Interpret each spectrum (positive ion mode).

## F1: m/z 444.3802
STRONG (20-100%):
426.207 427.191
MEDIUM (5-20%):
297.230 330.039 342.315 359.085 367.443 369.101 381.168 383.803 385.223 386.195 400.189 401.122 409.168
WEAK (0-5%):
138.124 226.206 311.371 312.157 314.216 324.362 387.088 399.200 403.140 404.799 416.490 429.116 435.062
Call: Ion formula probably C24H50N3O4+. This scan alone may not settle the call. Much of the strong signal is not assigned to this ion. RT 9.8 min.

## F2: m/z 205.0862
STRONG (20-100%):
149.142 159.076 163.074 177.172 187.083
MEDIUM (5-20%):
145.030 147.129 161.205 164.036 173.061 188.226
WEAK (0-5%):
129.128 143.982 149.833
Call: Ion formula probably C12H13O3+. This scan alone may not settle the call. Much of the strong signal is not assigned to this ion. RT 9.8 min.

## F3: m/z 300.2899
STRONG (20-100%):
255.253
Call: Ion formula probably C18H38NO2+. RT 9.9 min.

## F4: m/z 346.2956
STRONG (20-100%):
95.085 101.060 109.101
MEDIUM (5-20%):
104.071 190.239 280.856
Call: Ion formula probably C19H40NO4+. RT 10.1 min.
Peaks: 95.085 C7H11+; 101.060 C5H9O2+; 104.071 C4H10NO2+; 109.101 C8H13+

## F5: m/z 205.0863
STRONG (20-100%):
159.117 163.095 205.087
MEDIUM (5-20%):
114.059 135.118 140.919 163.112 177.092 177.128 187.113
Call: Ion formula probably C12H13O3+. This scan alone may not settle the call. RT 10.2 min.

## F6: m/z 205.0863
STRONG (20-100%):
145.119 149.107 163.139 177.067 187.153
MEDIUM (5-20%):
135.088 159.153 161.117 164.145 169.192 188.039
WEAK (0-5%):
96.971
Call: Ion formula probably C12H13O3+. This scan alone may not settle the call. Much of the strong signal is not assigned to this ion. RT 10.2 min.

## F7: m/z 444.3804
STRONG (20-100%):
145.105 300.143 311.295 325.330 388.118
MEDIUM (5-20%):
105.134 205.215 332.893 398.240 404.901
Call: Likely siloxane background ion. This scan alone may not settle the call. RT 10.2 min.

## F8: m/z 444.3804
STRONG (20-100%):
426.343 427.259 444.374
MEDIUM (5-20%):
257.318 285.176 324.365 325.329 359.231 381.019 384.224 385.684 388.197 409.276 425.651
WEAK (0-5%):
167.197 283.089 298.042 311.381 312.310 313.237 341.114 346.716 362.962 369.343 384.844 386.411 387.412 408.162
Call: Likely siloxane background ion. This scan alone may not settle the call. RT 10.2 min.

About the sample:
Acquired on: LTQ Velos ETD
Sample: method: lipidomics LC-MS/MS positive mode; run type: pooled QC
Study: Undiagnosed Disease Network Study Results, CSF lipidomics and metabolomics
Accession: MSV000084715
